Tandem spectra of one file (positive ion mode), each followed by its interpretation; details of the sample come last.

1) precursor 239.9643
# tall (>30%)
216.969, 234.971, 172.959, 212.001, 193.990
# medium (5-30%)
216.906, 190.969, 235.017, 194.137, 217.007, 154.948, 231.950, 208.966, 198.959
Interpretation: Reads as inorganic or metal-containing ion. Observed at 17.6 min. Collision energy 35.

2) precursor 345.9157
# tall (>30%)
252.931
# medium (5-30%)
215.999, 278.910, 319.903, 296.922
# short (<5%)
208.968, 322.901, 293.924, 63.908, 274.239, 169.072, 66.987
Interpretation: Reads as inorganic or metal-containing ion. Observed at 17.7 min. Collision energy 35.

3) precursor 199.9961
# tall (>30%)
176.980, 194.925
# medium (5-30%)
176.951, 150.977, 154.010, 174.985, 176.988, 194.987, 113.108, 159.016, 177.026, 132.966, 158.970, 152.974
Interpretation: Reads as inorganic or metal-containing ion. Observed at 17.7 min. Collision energy 35.

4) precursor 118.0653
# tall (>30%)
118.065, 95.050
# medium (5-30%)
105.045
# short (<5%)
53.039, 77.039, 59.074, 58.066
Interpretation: Tentative composition C8H8N+. Observed at 17.7 min. Collision energy 35.

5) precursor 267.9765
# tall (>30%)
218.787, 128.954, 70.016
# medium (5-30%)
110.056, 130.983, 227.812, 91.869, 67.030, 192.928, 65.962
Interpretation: Reads as inorganic or metal-containing ion. Observed at 17.7 min. Collision energy 35.

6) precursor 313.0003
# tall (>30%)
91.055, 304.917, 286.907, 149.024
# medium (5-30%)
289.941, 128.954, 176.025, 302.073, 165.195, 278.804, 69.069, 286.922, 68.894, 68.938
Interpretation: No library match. No confident formula. Small ions: 149.024 C8H5O3+, 91.055 C7H7+. Often a marker: 149.024 (phthalate), 91.055 (benzyl or tropylium); isomers are possible. Observed at 17.7 min. Collision energy 35.

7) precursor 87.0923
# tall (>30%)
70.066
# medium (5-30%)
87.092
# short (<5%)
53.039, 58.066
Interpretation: Likely formula C4H10N2 ([M+H]+, ion C4H11N2+). Observed at 17.7 min. Collision energy 35.

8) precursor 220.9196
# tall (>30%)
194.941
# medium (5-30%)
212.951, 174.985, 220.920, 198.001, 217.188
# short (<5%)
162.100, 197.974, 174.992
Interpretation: Reads as inorganic or metal-containing ion. Observed at 17.7 min. Collision energy 35.

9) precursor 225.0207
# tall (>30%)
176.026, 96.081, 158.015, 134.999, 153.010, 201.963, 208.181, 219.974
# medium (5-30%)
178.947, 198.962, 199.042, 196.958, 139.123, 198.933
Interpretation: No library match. No confident formula. The spectrum may be mixed. Observed at 17.7 min. Collision energy 35.

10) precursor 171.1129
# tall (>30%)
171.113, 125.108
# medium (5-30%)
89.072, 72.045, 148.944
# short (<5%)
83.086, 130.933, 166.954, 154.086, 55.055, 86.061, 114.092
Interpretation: Likely formula C8H14N2O2 ([M+H]+, ion C8H15N2O2+). The spectrum may be mixed. Observed at 17.7 min. Collision energy 35.

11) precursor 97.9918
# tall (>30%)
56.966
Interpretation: Reads as inorganic or metal-containing ion. A better scan would help confirm this. Observed at 17.8 min. Collision energy 35.

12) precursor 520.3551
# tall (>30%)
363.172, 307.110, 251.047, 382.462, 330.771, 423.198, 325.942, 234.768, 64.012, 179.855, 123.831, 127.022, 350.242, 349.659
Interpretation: Tentative composition C30H51NO4P+. A better scan would help confirm this. Much of the strong signal is not assigned to this ion. Observed at 17.8 min. Collision energy 35.

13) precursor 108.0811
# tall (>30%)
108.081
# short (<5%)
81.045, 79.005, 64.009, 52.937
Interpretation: Tentative composition C7H10N+. May be an in-source fragment. Observed at 17.8 min. Collision energy 35.

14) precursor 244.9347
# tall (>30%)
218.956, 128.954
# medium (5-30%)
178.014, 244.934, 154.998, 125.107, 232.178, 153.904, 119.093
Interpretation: Reads as inorganic or metal-containing ion. The spectrum may be mixed. Observed at 17.8 min. Collision energy 35.

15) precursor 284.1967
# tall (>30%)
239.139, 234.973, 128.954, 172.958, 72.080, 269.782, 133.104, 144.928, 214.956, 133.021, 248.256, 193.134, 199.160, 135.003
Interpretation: Reads as inorganic or metal-containing ion. A better scan would help confirm this. Observed at 17.8 min. Collision energy 35.

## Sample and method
MS platform: Q Exactive
This injection: time: 6 hours; latitude and longitude as deposited: 48.15 N, 123.01 W; setting: Puget Sound seawater, 8 m depth, summer; material: marine particulate matter on filter; treatment: 13C7,15N-labelled homarine; dose: 90 nM; method: HILIC positive mode DDA
Dataset: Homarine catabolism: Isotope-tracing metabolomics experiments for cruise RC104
